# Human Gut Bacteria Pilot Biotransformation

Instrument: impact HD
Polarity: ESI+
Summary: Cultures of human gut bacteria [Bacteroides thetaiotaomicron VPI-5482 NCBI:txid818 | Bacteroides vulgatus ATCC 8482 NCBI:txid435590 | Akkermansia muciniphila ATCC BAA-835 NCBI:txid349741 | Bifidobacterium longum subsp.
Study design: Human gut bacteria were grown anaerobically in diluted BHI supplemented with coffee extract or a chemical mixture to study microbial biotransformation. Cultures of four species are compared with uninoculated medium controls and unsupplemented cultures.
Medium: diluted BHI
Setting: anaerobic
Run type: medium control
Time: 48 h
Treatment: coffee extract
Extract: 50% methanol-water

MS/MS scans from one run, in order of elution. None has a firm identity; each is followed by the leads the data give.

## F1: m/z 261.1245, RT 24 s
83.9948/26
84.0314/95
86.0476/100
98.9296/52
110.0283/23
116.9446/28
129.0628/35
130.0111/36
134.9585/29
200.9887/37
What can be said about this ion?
No confident match or formula.

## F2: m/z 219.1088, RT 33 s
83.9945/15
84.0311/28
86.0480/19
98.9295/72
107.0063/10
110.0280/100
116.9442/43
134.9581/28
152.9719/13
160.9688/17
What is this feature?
No confident match or formula.

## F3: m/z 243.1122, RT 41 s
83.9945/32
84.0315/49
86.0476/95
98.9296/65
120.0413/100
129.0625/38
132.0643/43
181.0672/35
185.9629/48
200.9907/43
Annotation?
Unassigned.

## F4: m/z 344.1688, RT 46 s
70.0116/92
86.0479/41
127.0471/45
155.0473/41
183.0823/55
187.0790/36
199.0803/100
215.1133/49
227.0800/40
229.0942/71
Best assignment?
No annotation.

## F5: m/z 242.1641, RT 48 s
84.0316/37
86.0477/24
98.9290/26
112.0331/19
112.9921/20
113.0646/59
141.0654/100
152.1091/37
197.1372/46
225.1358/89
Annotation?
Precursor loses NH3 to 225.1358.

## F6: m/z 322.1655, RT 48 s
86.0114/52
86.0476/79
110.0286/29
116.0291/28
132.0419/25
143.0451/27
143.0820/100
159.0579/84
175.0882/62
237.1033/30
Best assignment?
Low-mass fragments fit 143.0451 C5H7N2O3+.

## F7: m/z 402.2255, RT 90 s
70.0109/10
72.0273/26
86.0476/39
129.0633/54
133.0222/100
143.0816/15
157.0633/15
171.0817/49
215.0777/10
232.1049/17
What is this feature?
Low-mass fragments fit 143.0816 C6H11N2O2+.

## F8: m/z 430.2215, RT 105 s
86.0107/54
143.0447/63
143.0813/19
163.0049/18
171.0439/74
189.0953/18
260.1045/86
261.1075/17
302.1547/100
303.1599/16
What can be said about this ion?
Low-mass fragments fit 143.0813 C6H11N2O2+, 143.0447 C5H7N2O3+.

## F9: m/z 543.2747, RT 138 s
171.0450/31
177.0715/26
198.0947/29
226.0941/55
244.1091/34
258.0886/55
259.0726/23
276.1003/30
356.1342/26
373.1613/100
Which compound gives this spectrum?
Unknown.

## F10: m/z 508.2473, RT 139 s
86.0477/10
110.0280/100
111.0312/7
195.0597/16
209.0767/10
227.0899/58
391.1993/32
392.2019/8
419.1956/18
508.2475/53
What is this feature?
Formula candidates: C23H39N3NaO6S+ (100% of fragment height).

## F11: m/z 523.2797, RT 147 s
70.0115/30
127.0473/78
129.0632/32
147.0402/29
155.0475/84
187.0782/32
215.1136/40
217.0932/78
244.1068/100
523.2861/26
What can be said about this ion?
No confident match or formula.

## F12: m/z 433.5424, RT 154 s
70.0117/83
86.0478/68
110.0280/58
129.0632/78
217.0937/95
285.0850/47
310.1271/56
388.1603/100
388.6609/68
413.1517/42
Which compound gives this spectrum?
No confident match or formula.

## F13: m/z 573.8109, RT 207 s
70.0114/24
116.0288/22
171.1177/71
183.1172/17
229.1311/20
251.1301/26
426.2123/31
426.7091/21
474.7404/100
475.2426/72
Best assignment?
Low-mass fragments fit 171.1177 C13H15+.

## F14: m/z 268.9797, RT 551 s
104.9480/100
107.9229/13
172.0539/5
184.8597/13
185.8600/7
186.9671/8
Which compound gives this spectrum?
Reads as inorganic or metal-containing ion. A better scan would help confirm this.
